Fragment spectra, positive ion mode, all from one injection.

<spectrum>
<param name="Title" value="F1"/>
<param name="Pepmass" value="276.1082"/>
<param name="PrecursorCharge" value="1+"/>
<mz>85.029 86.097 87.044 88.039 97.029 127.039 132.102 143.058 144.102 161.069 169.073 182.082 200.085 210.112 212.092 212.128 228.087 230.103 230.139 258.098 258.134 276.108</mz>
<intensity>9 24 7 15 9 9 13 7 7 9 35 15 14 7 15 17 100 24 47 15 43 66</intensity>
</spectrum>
C11H18NO7+; most likely C11H17NO7 as [M+H]+. No structure assigned. It comes off at 0.4 min.
Assigned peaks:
85.029 C4H5O2+
86.097 C5H12N+
87.044 C4H7O2+
88.039 C3H6NO2+
97.029 C5H5O2+
127.039 C6H7O3+
132.102 C6H14NO2+
144.102 C7H14NO2+
169.073 C8H11NO3+•
182.082 C9H12NO3+
212.092 C10H14NO4+
228.087 C10H14NO5+
230.103 C10H16NO5+
258.098 C11H16NO6+
276.108 C11H18NO7+ precursor
Ranked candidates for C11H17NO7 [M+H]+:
0.08 COC1=C(NC(CO)C(=O)O)CC(O)(CO)CC1=O (in silico)
0.03 CC(O)=NC1C2OCC(O2)C(O)C1OC(C)C(=O)O
0.89 not listed

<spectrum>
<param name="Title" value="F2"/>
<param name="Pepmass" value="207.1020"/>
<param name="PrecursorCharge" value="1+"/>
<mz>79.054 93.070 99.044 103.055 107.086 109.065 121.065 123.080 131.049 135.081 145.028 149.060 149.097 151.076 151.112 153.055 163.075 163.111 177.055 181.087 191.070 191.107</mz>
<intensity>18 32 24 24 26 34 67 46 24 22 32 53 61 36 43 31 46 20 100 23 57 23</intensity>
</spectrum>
Tentative composition C12H15O3+. It comes off at 0.7 min.
Assigned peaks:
79.054 C6H7+
93.070 C7H9+
99.044 C5H7O2+
103.055 C8H7+
107.086 C8H11+
109.065 C7H9O+
121.065 C8H9O+
123.080 C8H11O+
131.049 C9H7O+
135.081 C9H11O+
145.028 C9H5O2+
149.060 C9H9O2+
149.097 C10H13O+
151.076 C9H11O2+
151.112 C10H15O+
153.055 C8H9O3+
163.075 C10H11O2+
163.111 C11H15O+
177.055 C10H9O3+
181.087 C10H13O3+
191.070 C11H11O3+

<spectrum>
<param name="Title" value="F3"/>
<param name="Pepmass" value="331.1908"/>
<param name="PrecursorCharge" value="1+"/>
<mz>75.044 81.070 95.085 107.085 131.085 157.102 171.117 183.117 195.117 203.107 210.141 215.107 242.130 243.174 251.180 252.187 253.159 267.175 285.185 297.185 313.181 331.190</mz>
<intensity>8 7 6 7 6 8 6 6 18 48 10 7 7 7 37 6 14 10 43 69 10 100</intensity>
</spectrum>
Composition C20H27O4+; not identified further. It comes off at 4.6 min.
Assigned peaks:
75.044 C3H7O2+
81.070 C6H9+
95.085 C7H11+
107.085 C8H11+
131.085 C10H11+
157.102 C12H13+
171.117 C13H15+
183.117 C14H15+
195.117 C15H15+
203.107 C13H15O2+
210.141 C16H18+•
215.107 C14H15O2+
243.174 C17H23O+
251.180 C19H23+
253.159 C18H21O+
267.175 C19H23O+
285.185 C19H25O2+
313.181 C20H25O3+
331.190 C20H27O4+ precursor

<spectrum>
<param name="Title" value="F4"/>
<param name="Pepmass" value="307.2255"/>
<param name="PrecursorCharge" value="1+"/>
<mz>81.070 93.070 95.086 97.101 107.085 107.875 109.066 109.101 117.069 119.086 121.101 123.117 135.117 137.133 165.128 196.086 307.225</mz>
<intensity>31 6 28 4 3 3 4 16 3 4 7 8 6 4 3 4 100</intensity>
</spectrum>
Low-mass fragments fit 137.133 C10H17+, 135.117 C10H15+, 123.117 C9H15+, 121.101 C9H13+, 119.086 C9H11+, 109.101 C8H13+, 107.085 C8H11+, 97.101 C7H13+, 95.086 C7H11+, 93.070 C7H9+, 81.070 C6H9+. No formula scored well. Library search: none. It comes off at 6.9 min.

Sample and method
Study organism: Homo sapiens
Mass spectrometer: Q Exactive
Study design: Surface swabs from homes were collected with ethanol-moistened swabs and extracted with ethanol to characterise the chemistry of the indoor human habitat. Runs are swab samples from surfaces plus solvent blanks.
Setting: house
Extract: ethanol
Material: surface swab
Study: Homechem LCMS data
